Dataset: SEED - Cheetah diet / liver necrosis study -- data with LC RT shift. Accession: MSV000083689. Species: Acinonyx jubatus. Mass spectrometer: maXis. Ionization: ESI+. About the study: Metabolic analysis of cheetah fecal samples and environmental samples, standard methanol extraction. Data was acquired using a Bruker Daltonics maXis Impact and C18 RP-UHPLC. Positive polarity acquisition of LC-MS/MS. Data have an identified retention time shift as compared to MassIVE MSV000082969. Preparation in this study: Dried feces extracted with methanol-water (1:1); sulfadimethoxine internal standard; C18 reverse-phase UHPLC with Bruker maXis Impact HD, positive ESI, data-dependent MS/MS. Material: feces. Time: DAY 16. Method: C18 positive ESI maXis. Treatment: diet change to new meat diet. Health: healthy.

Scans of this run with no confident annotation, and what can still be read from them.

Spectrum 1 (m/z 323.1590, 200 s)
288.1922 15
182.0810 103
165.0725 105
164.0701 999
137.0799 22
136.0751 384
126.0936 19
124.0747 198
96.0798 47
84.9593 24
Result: Tentative composition C16H23N2O5+.

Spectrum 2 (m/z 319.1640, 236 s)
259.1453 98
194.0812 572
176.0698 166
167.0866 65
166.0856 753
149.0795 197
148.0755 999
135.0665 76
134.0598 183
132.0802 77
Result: Likely formula C17H22N2O4 ([M+H]+, ion C17H23N2O4+).

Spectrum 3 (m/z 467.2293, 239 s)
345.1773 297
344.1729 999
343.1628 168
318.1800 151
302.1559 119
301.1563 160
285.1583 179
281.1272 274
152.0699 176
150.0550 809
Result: Candidate ion formulas, none certain: C25H31N4O5+ 0.15.

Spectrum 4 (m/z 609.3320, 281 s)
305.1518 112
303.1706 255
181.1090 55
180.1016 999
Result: Tentative composition C33H45N4O7+. Likely class: Tetrapyrroles and derivatives. This scan alone may not settle the call.

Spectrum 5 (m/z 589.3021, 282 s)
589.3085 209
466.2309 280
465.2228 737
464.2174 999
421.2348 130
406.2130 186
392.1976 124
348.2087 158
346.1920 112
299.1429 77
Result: Likely formula C33H40N4O6 ([M+H]+, ion C33H41N4O6+). Likely class: Tetrapyrroles and derivatives.
Possible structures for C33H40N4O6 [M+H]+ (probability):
CC=C1C(=CC2=NC(=Cc3[nH]c(CC4NC(=O)C(CC)=C4C)c(C)c3CCC(=O)O)C(CCC(=O)O)=C2C)NC(=O)C1C (in silico) 0.13
not listed 0.87

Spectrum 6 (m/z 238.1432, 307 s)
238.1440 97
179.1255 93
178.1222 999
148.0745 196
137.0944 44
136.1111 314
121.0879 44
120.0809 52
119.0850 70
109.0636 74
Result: Fragment formulas: 178.1222 C11H16NO+, 136.1111 C9H14N+. Likely formula C13H19NO3 ([M+H]+, ion C13H20NO3+).

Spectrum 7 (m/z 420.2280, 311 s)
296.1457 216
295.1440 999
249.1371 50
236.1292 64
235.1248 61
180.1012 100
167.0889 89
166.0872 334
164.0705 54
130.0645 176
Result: Tentative composition C25H30N3O3+.

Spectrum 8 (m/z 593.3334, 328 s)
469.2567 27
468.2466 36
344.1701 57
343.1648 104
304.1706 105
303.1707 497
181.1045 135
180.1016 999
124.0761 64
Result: [M+H]+ of C33H44N4O6; best candidate, uncertain: Urobilinogen, CCC1=C(C)C(Cc2[nH]c(Cc3[nH]c(CC4NC(=O)C(C)=C4CC)c(C)c3CCC(=O)O)c(CCC(=O)O)c2C)NC1=O. Likely class: Tetrapyrroles and derivatives.
Possible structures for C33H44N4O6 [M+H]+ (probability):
Urobilinogen, CCC1=C(C)C(Cc2[nH]c(Cc3[nH]c(CC4NC(=O)C(C)=C4CC)c(C)c3CCC(=O)O)c(CCC(=O)O)c2C)NC1=O 0.65
CCC1=C(C)C(Cc2[nH]c(Cc3[nH]c(CC4NC(=O)C(CC)=C4C)c(C)c3CCC(=O)O)c(CCC(=O)O)c2C)NC1=O 0.06
not listed 0.29

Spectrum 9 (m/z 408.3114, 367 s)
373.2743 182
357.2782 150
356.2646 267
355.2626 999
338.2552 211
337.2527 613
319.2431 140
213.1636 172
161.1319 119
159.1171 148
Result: Tentatively 7alpha-hydroxy-3-oxo-5beta-cholan-24-oate, CC(CCC(=O)O)C1CCC2C3C(O)CC4CC(=O)CCC4(C)C3CCC12C or a related isomer (C24H38O4, [M+NH4]+). Likely class: Steroids and steroid derivatives.
Possible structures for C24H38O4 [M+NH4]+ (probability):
7alpha-hydroxy-3-oxo-5beta-cholan-24-oate, CC(CCC(=O)O)C1CCC2C3C(O)CC4CC(=O)CCC4(C)C3CCC12C 0.41
12alpha-hydroxy-3-oxo-5beta-cholan-24-oate, CC(CCC(=O)O)C1CCC2C3CCC4CC(=O)CCC4(C)C3CC(O)C12C 0.24
3beta-Hydroxy-11-oxo-5beta-cholan-24-oic Acid, CC(CCC(=O)O)C1CCC2C3CCC4CC(O)CCC4(C)C3C(=O)CC12C 0.06
CC(CCC(=O)O)C1CCC2C3CC(=O)C4CC(O)CCC4(C)C3CCC12C 0.05
not listed 0.24

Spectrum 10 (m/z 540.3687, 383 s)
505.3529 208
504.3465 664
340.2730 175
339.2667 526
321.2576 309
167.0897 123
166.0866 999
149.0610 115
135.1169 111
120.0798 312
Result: Fragments: 504.3465 C33H46NO3+, 339.2667 C24H35O+, 166.0866 C9H12NO2+, 120.0798 C8H10N+. [M+H]+ of C33H49NO5, probably Phe-DCA, CC(CCC(=O)NC(Cc1ccccc1)C(=O)O)C1CCC2C3CCC4CC(O)CCC4(C)C3CC(O)C12C. Likely class: Steroids and steroid derivatives.
Possible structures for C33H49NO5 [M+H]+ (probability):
Phe-DCA, CC(CCC(=O)NC(Cc1ccccc1)C(=O)O)C1CCC2C3CCC4CC(O)CCC4(C)C3CC(O)C12C 0.72
Phenylalanine conjugated chenodeoxycholic acid, CC(CCC(=O)NC(Cc1ccccc1)C(=O)O)C1CCC2C3C(O)CC4CC(O)CCC4(C)C3CCC12C 0.04
not listed 0.24

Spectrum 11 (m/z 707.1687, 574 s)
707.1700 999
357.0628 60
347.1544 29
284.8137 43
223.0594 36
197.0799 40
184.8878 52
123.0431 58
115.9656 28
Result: Reads as siloxane background ion. This scan alone may not settle the call.

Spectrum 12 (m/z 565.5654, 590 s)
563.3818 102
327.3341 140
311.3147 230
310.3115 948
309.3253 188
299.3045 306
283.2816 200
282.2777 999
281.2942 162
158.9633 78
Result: Likely N-[2-(hexadecanoylamino)ethyl]octadecanamide, CCCCCCCCCCCCCCCCCC(=O)NCCNC(=O)CCCCCCCCCCCCCCC or a close isomer (C36H72N2O2, [M+H]+). Likely class: Fatty Acyls.
Possible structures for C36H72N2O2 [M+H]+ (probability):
N-[2-(hexadecanoylamino)ethyl]octadecanamide, CCCCCCCCCCCCCCCCCC(=O)NCCNC(=O)CCCCCCCCCCCCCCC 0.72
not listed 0.28

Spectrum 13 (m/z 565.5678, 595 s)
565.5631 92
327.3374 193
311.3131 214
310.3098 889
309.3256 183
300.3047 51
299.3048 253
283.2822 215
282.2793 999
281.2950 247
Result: Likely N-[2-(hexadecanoylamino)ethyl]octadecanamide, CCCCCCCCCCCCCCCCCC(=O)NCCNC(=O)CCCCCCCCCCCCCCC or a close isomer (C36H72N2O2, [M+H]+). Likely class: Fatty Acyls.
Possible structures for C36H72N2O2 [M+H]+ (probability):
N-[2-(hexadecanoylamino)ethyl]octadecanamide, CCCCCCCCCCCCCCCCCC(=O)NCCNC(=O)CCCCCCCCCCCCCCC 0.73
not listed 0.27

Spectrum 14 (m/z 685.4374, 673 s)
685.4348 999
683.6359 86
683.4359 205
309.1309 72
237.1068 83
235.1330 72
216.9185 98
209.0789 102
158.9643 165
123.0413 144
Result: Tentative composition C42H63NaO4P+. This ion alone may not settle the call.

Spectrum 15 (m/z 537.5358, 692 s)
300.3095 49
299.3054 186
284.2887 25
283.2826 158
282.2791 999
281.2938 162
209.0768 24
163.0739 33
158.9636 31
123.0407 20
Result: Tentatively N-[2-(hexadecanoylamino)ethyl]hexadecanamide, CCCCCCCCCCCCCCCC(=O)NCCNC(=O)CCCCCCCCCCCCCCC or a related isomer (C34H68N2O2, [M+H]+). Likely class: Fatty Acyls.
Possible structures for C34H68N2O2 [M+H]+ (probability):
N-[2-(hexadecanoylamino)ethyl]hexadecanamide, CCCCCCCCCCCCCCCC(=O)NCCNC(=O)CCCCCCCCCCCCCCC 0.67
not listed 0.33
